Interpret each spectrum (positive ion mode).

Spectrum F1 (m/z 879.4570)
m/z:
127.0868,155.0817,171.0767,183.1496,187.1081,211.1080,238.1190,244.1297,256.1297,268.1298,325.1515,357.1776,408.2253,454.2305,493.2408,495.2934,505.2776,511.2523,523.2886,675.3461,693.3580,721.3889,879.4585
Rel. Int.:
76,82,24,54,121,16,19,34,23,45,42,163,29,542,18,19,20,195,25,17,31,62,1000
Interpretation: Fragments with one fitting formula: 155.0817 C7H11N2O2+, 127.0868 C6H11N2O+. Retention time: 4.9 min.

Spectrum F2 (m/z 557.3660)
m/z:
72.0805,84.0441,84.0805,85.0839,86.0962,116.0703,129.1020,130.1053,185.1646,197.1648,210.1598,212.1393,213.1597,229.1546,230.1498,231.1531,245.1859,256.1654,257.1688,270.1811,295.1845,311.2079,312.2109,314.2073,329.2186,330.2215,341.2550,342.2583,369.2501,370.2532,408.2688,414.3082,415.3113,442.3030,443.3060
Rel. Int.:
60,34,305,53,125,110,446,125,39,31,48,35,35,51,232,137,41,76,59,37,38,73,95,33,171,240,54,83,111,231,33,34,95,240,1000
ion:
C4H10N+,-,C5H10N+,-,C5H12N+,C5H10NO2+,C6H13N2O+,-,-,-,C11H20N3O+,-,-,C11H21N2O3+,C10H20N3O3+,-,C12H25N2O3+,C12H22N3O3+,-,-,-,C15H27N4O3+,-,-,C15H29N4O4+,-,C17H33N4O3+,-,C18H33N4O4+,-,-,-,-,C21H40N5O5+,-
Interpretation: Ion formula C26H49N6O7+; adduct and structure open. Retention time: 4.9 min.

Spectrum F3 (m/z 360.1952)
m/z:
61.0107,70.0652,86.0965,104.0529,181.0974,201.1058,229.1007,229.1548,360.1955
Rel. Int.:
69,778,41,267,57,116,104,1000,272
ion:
C2H5S+,C4H8N+,C5H12N+,C4H10NS+,C9H13N2O2+,C9H17N2OS+,C10H17N2O2S+,C11H21N2O3+,C16H30N3O4S+ (precursor)
Interpretation: Ion C16H30N3O4S+, likely [M+H]+ of C16H29N3O4S; structure open. Class: Carboxylic acids and derivatives. Retention time: 5.0 min.
Chance of each structure for C16H29N3O4S [M+H]+: Met-Pro-Leu, CSCCC(N)C(=O)N1CCCC1C(=O)NC(CC(C)C)C(=O)O, p=0.20 | Met-Pro-Ile, CCC(C)C(NC(=O)C1CCCN1C(=O)C(N)CCSC)C(=O)O, p=0.17 | other, p=0.63

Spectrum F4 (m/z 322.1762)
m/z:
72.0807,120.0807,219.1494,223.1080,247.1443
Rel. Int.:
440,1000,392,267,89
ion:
C4H10N+,C8H10N+,C13H19N2O+,C11H15N2O3+ (loss of C5H9NO),C14H19N2O2+ (loss of C2H5NO2)
Interpretation: [M+H]+ of C16H23N3O4; probably Val-Phe-Gly, CC(C)C(N)C(=O)NC(Cc1ccccc1)C(=O)NCC(=O)O or a near isomer. Class: Polypeptides. Retention time: 5.0 min.
Chance of each structure for C16H23N3O4 [M+H]+: Val-Phe-Gly, CC(C)C(N)C(=O)NC(Cc1ccccc1)C(=O)NCC(=O)O, p=0.73 | other, p=0.27

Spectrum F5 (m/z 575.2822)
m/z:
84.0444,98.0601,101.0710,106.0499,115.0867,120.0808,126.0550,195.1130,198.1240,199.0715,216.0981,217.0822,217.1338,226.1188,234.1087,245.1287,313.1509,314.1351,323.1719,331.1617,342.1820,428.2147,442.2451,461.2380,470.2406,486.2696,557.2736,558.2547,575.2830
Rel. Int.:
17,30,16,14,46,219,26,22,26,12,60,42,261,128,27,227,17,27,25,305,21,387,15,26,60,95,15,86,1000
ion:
C4H6NO+,C5H8NO+,C4H9N2O+,-,C5H11N2O+,C8H10N+,C6H8NO2+,C10H15N2O2+,C9H16N3O2+,-,C8H14N3O4+,-,C13H17N2O+,C10H16N3O3+,C8H16N3O5+,C14H17N2O2+,C13H21N4O5+,C13H20N3O6+,C15H23N4O4+,C13H23N4O6+,-,-,-,C23H33N4O6+,-,C25H36N5O5+ (loss of C2H3NO3),-,C27H36N5O8+ (loss of NH3),C27H39N6O8+ (precursor)
Interpretation: [M+H]+ of C27H38N6O8; probably NC(=O)CCC(NC(=O)C1CCCN1C(=O)C1CCCN1C(=O)C(N)Cc1ccccc1)C(=O)NC(CO)C(=O)O or a near isomer. Retention time: 5.0 min.
Chance of each structure for C27H38N6O8 [M+H]+: NC(=O)CCC(NC(=O)C1CCCN1C(=O)C1CCCN1C(=O)C(N)Cc1ccccc1)C(=O)NC(CO)C(=O)O, p=0.78 | other, p=0.22

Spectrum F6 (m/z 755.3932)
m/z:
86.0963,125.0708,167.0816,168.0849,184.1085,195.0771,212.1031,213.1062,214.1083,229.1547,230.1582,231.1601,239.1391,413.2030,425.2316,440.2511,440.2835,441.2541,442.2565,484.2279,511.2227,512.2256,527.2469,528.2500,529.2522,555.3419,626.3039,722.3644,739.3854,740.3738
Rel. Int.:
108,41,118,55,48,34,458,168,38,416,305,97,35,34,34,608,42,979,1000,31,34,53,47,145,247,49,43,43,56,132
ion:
C5H12N+,C6H9N2O+,C8H11N2O2+,-,C8H14N3O2+,-,C9H14N3O3+,-,-,C11H21N2O3+,-,-,-,-,-,-,-,-,C22H32N7O3+,-,-,-,-,C19H38N5O12+,-,-,-,-,-,-
Interpretation: Tentative composition C33H55N8O12+. Retention time: 5.0 min.

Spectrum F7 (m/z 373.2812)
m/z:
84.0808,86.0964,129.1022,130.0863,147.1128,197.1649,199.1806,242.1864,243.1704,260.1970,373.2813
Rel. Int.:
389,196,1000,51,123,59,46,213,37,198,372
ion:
C5H10N+,C5H12N+,C6H13N2O+,C6H12NO2+,C6H15N2O2+,C11H21N2O+,C11H23N2O+,C12H24N3O2+,-,C12H26N3O3+,C18H37N4O4+ (precursor)
Interpretation: [M+H]+ of C18H36N4O4; a weak lead is Lys-Ile-Leu, CCC(C)C(NC(=O)C(N)CCCCN)C(=O)NC(CC(C)C)C(=O)O or something close to it. Retention time: 5.0 min.

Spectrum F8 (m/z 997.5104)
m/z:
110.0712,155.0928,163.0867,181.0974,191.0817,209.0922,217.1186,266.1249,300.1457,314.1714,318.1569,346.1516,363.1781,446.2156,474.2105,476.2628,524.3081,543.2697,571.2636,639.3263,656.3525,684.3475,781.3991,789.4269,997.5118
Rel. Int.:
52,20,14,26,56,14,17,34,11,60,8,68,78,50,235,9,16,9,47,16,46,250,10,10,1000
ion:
C5H8N3+,C6H11N4O+,C9H11N2O+,C9H13N2O2+,C10H11N2O2+,C10H13N2O3+,-,C11H16N5O3+,C15H18N5O2+,-,-,-,-,-,-,-,-,-,-,-,-,-,-,-,C46H69N12O13+ (precursor)
Interpretation: Ion C46H69N12O13+, likely [M+H]+ of C46H68N12O13; structure open. Retention time: 5.0 min.
Chance of each structure for C46H68N12O13 [M+H]+: CC(C)CC(NC(=O)C1CCCN1C(=O)C(CCC(N)=O)NC(=O)C(Cc1cnc[nH]1)NC(=O)C1CCCN1C(=O)C1CCC(=O)N1)C(=O)N1CCCC1C(=O)N1CCCC1C(=O)NC(C(=O)O)C(C)O (in silico), p=0.08 | CCC(C)C(NC(=O)C1CCCN1C(=O)C(CCC(N)=O)NC(=O)C(Cc1cnc[nH]1)NC(=O)C1CCCN1C(=O)C1CCC(=O)N1)C(=O)N1CCCC1C(=O)N1CCCC1C(=O)NC(C(=O)O)C(C)O (in silico), p=0.03 | other, p=0.89

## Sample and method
Organism: Bifidobacterium longum
Instrument: Orbitrap Fusion Lumos
Preparation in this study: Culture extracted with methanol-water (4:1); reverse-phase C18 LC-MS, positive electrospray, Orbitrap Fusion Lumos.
Extract: methanol-water (4:1)
Material: culture
Method: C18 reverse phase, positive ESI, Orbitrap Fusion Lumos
Time: 8 hours
Treatment: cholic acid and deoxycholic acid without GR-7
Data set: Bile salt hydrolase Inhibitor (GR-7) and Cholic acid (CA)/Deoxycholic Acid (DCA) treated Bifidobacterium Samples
